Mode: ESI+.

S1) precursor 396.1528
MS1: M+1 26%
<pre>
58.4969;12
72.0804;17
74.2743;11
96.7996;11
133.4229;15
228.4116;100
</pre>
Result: The ion is C16H27KN3O6+. Another ion of the same compound would help confirm this. Some main peaks are unassigned, so the spectrum may be mixed. RT 418 s. Energy setting: 50.

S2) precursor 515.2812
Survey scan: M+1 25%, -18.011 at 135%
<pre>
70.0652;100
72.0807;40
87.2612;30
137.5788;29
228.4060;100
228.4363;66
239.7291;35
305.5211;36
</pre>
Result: Best ion formula, uncertain: C22H39N6O8+. Another ion of the same compound would help confirm this. Some main peaks are unassigned, so the spectrum may be mixed. RT 419 s. Energy setting: 50.

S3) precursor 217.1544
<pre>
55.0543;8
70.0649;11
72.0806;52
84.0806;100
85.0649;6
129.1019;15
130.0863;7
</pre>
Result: Ion C10H21N2O3+, likely [M+H]+ of C10H20N2O3; structure open. The spectrum may be mixed. RT 423 s. Energy setting: 50.
Structure candidates for C10H20N2O3 [M+H]+, most likely first: Valylvaline, CC(C)C(N)C(=O)NC(C(=O)O)C(C)C 0.12; none of these 0.88
Annotated peaks: 130.0863 = C6H12NO2+ (loss of C4H9NO); 129.1019 = C6H13N2O+ (loss of C4H8O2); 85.0649 = C5H9O+; 84.0806 = C5H10N+; 72.0806 = C4H10N+; 70.0649 = C4H8N+; 55.0543 = C4H7+

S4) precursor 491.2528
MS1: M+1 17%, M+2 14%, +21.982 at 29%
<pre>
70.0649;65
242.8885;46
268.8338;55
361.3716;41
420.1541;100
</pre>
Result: Best ion formula, uncertain: C21H37N4O9+. The selected precursor is its M+2 isotope peak. RT 425 s. Energy setting: 50.

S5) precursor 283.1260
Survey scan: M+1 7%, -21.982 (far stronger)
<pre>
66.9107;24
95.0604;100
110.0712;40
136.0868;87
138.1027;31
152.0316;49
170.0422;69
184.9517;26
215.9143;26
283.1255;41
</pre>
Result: The ion is C11H20N2NaO5+. A better scan would help confirm this. RT 446 s. Energy setting: 50.

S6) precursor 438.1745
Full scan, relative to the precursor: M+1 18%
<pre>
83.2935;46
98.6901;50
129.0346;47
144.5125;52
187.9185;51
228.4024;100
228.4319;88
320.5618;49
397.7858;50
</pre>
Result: The ion is C20H25N5NaO5+. Another ion of the same compound would help confirm this. Some main peaks are unassigned, so the spectrum may be mixed. RT 449 s. Energy setting: 50.

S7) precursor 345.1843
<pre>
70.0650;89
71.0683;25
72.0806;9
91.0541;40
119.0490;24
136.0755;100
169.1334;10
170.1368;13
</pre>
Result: Ion C15H26N3O6+, likely [M+H]+ of C15H25N3O6; structure open. The selected precursor is its M+1 isotope peak. The spectrum may be mixed. RT 453 s. Energy setting: 50.

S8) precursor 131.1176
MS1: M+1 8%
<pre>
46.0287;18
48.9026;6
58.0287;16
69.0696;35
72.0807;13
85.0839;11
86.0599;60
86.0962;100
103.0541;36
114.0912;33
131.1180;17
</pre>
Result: [M+H]+ of C6H14N2O; best candidate, uncertain: N-(5-aminopentyl)formamide, NCCCCCNC=O. Likely class: Carboxylic acids and derivatives. RT 458 s. Energy setting: 50.
Structure candidates for C6H14N2O [M+H]+, most likely first: N-(5-aminopentyl)formamide, NCCCCCNC=O 0.51; N-(1-aminopentyl)formamide, CCCCC(N)NC=O 0.04; none of these 0.45
Annotated peaks: 131.1180 = C6H15N2O+ precursor; 114.0912 = C6H12NO+ (loss of NH3); 86.0962 = C5H12N+ (loss of CH3NO); 86.0599 = C4H8NO+ (loss of C2H7N); 72.0807 = C4H10N+ (loss of C2H5NO); 69.0696 = C5H9+ (loss of CH6N2O); 58.0287 = C2H4NO+ (loss of C4H11N); 46.0287 = CH4NO+ (loss of C5H11N)

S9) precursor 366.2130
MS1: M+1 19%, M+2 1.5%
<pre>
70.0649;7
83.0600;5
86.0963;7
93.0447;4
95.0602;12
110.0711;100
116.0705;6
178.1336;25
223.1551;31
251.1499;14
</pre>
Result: Tentatively CCC(C)C(N)C(=O)NC(Cc1cnc[nH]1)C(=O)N1CCCC1C(=O)O or a related isomer (C17H27N5O4, [M+H]+). RT 466 s. Energy setting: 50.
Structure candidates for C17H27N5O4 [M+H]+, most likely first: CCC(C)C(N)C(=O)NC(Cc1cnc[nH]1)C(=O)N1CCCC1C(=O)O 0.10; CCC(C)C(NC(=O)C(N)Cc1cnc[nH]1)C(=O)N1CCCC1C(=O)O 0.07; none of these 0.83
Annotated peaks: 251.1499 = C12H19N4O2+; 223.1551 = C11H19N4O+; 178.1336 = C10H16N3+; 116.0705 = C5H10NO2+; 110.0711 = C5H8N3+; 95.0602 = C5H7N2+; 93.0447 = C5H5N2+; 86.0963 = C5H12N+; 83.0600 = C4H7N2+; 70.0649 = C4H8N+

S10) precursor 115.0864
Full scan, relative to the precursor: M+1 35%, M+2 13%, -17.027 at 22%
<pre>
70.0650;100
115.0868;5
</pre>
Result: Losses from the precursor: CH3NO to 70.0650. Small ions: 70.0650 C4H8N+. Possible markers: 70.0650 (proline immonium). RT 472 s. Energy setting: 50.

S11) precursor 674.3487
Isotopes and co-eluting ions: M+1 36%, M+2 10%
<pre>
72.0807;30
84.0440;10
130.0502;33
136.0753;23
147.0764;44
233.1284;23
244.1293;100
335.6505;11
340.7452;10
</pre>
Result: Tentatively CC(N)C(=O)NC(C(=O)N1CCCC1C(=O)NC(Cc1ccc(O)cc1)C(=O)N1CCCC1C(=O)NC(CCC(N)=O)C(=O)O)C(C)C or a related isomer (C32H47N7O9, [M+H]+). RT 479 s. Energy setting: 50.
Structure candidates for C32H47N7O9 [M+H]+, most likely first: CC(N)C(=O)NC(C(=O)N1CCCC1C(=O)NC(Cc1ccc(O)cc1)C(=O)N1CCCC1C(=O)NC(CCC(N)=O)C(=O)O)C(C)C 0.30; none of these 0.70
Annotated peaks: 233.1284 = C13H17N2O2+; 147.0764 = C5H11N2O3+; 136.0753 = C8H10NO+; 130.0502 = C5H8NO3+; 84.0440 = C4H6NO+; 72.0807 = C4H10N+

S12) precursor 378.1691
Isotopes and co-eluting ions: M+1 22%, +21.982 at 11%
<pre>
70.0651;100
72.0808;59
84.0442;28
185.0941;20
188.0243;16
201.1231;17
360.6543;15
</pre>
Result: Tentatively Glu-Val-Met, CSCCC(NC(=O)C(NC(=O)C(N)CCC(=O)O)C(C)C)C(=O)O or a related isomer (C15H27N3O6S, [M+H]+). RT 480 s. Energy setting: 50.
Structure candidates for C15H27N3O6S [M+H]+, most likely first: Glu-Val-Met, CSCCC(NC(=O)C(NC(=O)C(N)CCC(=O)O)C(C)C)C(=O)O 0.50; none of these 0.50
Annotated peaks: 201.1231 = C9H17N2O3+; 185.0941 = C11H11N3+•; 84.0442 = C4H6NO+; 72.0808 = C4H10N+; 70.0651 = C4H8N+

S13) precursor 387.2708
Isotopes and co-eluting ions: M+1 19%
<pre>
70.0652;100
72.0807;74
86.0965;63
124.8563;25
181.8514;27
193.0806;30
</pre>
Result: Best ion formula, uncertain: C17H35N6O4+. RT 481 s. Energy setting: 50.
Annotated peaks: 86.0965 = C5H12N+; 72.0807 = C4H10N+; 70.0652 = C4H8N+

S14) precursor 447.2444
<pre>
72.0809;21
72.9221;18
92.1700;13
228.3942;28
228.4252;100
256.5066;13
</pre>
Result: The ion is C19H35N4O8+. A better scan would help confirm this. Some main peaks are unassigned, so the spectrum may be mixed. RT 482 s. Energy setting: 50.

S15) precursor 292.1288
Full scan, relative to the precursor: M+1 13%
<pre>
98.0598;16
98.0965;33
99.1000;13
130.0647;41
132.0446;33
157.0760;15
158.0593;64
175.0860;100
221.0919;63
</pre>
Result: Ion C14H18N3O4+, likely [M+H]+ of C14H17N3O4; structure open. RT 486 s. Energy setting: 50.
Structure candidates for C14H17N3O4 [M+H]+, most likely first: CC(N)C(=O)NC(CC1C(=O)Nc2ccccc21)C(=O)O (in silico) 0.06; CC(NC(=O)C(N)CC1C(=O)Nc2ccccc21)C(=O)O (in silico) 0.04; none of these 0.90
Annotated peaks: 221.0919 = C11H13N2O3+ (loss of C3H5NO); 175.0860 = C10H11N2O+; 158.0593 = C10H8NO+; 157.0760 = C10H9N2+; 132.0446 = C8H6NO+; 130.0647 = C9H8N+; 98.0965 = C6H12N+; 98.0598 = C5H8NO+

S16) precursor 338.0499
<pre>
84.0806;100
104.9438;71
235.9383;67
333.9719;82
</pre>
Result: Likely inorganic or metal-containing ion. RT 489 s. Energy setting: 50.

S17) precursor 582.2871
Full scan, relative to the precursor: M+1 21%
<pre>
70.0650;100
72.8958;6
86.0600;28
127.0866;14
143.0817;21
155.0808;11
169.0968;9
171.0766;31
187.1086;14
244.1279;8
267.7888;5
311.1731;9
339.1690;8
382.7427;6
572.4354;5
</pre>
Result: Ranked ion formulas (unconfirmed): C25H40N7O9+ (score 0.10, explains 71%). Small ions: 171.0766 C7H11N2O3+, 169.0968 C8H13N2O2+, 143.0817 C6H11N2O2+, 127.0866 C6H11N2O+, 86.0600 C4H8NO+, 70.0650 C4H8N+. Possible markers: 70.0650 (proline immonium). RT 492 s. Energy setting: 50.

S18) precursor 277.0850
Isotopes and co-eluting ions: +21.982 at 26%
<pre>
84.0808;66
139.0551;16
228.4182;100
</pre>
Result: Best ion formula, uncertain: C10H17N2O5S+. A better scan would help confirm this. Some main peaks are unassigned, so the spectrum may be mixed. RT 493 s. Energy setting: 50.

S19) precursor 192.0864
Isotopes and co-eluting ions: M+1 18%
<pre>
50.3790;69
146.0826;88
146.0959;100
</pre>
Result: The ion is C7H14NO5+. A better scan would help confirm this. Some main peaks are unassigned, so the spectrum may be mixed. RT 493 s. Energy setting: 50.

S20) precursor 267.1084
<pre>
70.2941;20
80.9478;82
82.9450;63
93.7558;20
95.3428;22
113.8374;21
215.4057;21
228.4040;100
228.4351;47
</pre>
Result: The ion is C11H15N4O4+. A better scan would help confirm this. Some main peaks are unassigned, so the spectrum may be mixed. RT 494 s. Energy setting: 50.

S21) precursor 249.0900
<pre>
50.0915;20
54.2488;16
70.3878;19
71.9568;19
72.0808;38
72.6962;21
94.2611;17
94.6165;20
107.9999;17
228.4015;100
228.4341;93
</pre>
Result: Best ion formula, uncertain: C9H17N2O4S+. Some main peaks are unassigned, so the spectrum may be mixed. RT 494 s. Energy setting: 50.

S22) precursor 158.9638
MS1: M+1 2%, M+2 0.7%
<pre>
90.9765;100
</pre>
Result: Likely inorganic or metal-containing ion. RT 494 s. Energy setting: 50.

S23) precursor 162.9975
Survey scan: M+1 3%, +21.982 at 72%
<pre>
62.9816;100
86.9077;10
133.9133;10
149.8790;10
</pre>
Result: Likely inorganic or metal-containing ion. RT 494 s. Energy setting: 50.

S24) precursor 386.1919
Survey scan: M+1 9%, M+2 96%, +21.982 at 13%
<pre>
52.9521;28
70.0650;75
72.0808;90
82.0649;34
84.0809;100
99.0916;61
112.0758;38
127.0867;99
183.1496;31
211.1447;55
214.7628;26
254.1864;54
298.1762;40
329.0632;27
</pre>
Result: Best ion formula, uncertain: C17H28N3O7+. RT 516 s. Energy setting: 50.
Annotated peaks: 298.1762 = C14H24N3O4+ (loss of C3H4O3); 254.1864 = C13H24N3O2+; 211.1447 = C11H19N2O2+; 183.1496 = C10H19N2O+; 127.0867 = C6H11N2O+; 112.0758 = C6H10NO+; 99.0916 = C5H11N2+; 84.0809 = C5H10N+; 82.0649 = C5H8N+; 72.0808 = C4H10N+; 70.0650 = C4H8N+

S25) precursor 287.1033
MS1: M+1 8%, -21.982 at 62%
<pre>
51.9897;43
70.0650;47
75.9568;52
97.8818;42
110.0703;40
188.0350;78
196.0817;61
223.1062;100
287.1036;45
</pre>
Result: The ion is C10H20N2NaO4S+. A better scan would help confirm this. RT 517 s. Energy setting: 50.

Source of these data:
Organism: Escherichia coli
MS platform: Thermo Orbitrap Exploris 240
Sample: material: culture supernatant; dose: 4x MIC; strain: clinical isolate; time: 2 h
Title: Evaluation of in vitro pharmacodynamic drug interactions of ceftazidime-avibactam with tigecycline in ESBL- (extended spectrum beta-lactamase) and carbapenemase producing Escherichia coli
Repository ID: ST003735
